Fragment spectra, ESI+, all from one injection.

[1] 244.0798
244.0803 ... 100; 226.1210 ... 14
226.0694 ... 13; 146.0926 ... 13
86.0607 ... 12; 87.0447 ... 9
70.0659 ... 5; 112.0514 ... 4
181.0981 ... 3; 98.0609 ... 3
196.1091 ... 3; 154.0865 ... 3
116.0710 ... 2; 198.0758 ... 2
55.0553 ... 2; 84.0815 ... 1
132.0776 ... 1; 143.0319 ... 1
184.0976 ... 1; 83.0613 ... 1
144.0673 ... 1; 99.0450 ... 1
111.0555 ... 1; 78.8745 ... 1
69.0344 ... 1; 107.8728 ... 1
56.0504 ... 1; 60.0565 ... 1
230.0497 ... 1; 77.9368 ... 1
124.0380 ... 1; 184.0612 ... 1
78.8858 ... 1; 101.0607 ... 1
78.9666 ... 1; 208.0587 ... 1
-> Likely formula C8H15NO6 ([M+Na]+, ion C8H15NNaO6+). This scan alone may not settle the call. The spectrum may be mixed. Observed at 8.9 min.
Candidates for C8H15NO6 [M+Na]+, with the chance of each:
- N-Acetyl-D-Mannosamine, CC(=O)NC(C=O)C(O)C(O)C(O)CO: 0.17
- N-acetylglucosamine, CC(=O)NC1C(O)OC(CO)C(O)C1O: 0.09
- not listed: 0.74
Peak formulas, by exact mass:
- m/z 244.0803 precursor
- m/z 226.0694 C8H13NNaO5+ loss of H2O
- m/z 184.0612 C8H10NO4+ loss of H5NaO2
- m/z 143.0319 C4H8NaO4+
- m/z 132.0776 C7H11NNa+
- m/z 124.0380 C4H7NNaO2+
- m/z 116.0710 C5H10NO2+
- m/z 101.0607 C5H9O2+
- m/z 99.0450 C5H7O2+
- m/z 98.0609 C5H8NO+
- m/z 87.0447 C4H7O2+
- m/z 86.0607 C4H8NO+
- m/z 84.0815 C5H10N+
- m/z 70.0659 C4H8N+
- m/z 69.0344 C4H5O+
- m/z 56.0504 C3H6N+
- m/z 55.0553 C4H7+

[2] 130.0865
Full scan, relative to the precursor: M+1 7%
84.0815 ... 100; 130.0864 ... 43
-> Composition C6H12NO2+; not identified further. Likely class: Carboxylic acids and derivatives. May be an in-source fragment. Observed at 9.0 min.
Peak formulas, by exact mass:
- m/z 130.0864 precursor
- m/z 84.0815 C5H10N+ loss of CH2O2

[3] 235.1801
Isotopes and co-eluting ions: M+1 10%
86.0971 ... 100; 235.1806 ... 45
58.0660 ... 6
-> Likely formula C14H22N2O ([M+H]+, ion C14H23N2O+). Observed at 9.0 min.
Peak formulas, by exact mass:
- m/z 235.1806 precursor
- m/z 86.0971 C5H12N+
- m/z 58.0660 C3H8N+

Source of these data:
Organism or sample type: Homo sapiens
MS platform: Thermo Q Exactive HF hybrid Orbitrap
Run details: clinical group: peanut allergic; material: feces; chromatography: HILIC; SeQuant ZIC-pHILIC (150 x 2.1 mm,5um); allergic infant: Allergic 8 yrs
Project: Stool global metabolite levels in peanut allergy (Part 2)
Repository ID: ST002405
